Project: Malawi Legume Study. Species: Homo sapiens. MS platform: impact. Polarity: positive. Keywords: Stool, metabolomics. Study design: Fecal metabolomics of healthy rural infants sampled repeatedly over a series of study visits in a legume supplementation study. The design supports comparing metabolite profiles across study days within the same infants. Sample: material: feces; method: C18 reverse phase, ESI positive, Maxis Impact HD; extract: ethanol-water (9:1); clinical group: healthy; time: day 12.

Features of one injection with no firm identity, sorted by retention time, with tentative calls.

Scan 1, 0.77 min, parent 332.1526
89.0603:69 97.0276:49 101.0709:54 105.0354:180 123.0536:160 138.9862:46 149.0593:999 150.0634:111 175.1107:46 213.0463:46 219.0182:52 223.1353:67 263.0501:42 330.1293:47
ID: Fragments with one fitting formula: 101.0709 C4H9N2O+, 89.0603 C4H9O2+.

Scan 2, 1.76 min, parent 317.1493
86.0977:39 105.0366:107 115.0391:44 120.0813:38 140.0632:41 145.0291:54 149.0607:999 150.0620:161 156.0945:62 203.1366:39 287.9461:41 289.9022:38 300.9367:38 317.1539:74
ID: Best ion formula, uncertain: C17H21N2O4+. This scan alone may not settle the call.

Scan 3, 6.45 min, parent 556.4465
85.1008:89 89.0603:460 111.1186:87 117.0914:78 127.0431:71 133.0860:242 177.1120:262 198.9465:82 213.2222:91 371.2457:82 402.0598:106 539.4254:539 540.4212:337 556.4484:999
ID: Fragments with one fitting formula: 89.0603 C4H9O2+, 85.1008 C6H13+. Often a marker: 89.0603 (polyethylene glycol unit); isomers are possible.

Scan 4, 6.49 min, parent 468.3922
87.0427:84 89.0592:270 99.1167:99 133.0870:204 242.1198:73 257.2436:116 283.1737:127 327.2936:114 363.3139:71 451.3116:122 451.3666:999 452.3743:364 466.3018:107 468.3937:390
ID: Mass differences fit NH3 to 451.3666. Best ion formula, uncertain: C24H54NO7+. This spectrum alone may not be enough to confirm it.

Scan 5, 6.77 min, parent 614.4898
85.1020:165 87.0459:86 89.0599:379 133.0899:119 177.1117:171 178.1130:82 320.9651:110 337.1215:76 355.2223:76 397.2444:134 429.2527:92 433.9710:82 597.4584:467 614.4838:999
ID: Fragments with one fitting formula: 89.0599 C4H9O2+, 85.1020 C6H13+. Often a marker: 89.0599 (polyethylene glycol unit); isomers are possible.

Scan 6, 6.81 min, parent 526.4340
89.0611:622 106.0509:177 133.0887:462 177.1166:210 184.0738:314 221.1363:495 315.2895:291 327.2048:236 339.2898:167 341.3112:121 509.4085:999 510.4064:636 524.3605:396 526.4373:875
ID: Mass differences fit NH3 to 509.4085.

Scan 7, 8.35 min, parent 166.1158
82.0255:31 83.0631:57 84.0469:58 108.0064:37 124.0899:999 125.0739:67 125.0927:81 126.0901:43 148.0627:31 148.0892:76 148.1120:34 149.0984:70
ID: Best ion formula, uncertain: C8H13N4+. What was isolated is the M+1 isotope of that ion.

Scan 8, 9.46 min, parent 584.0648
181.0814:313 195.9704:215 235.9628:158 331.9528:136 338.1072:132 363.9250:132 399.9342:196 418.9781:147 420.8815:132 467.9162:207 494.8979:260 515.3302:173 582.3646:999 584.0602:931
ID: Not annotated.
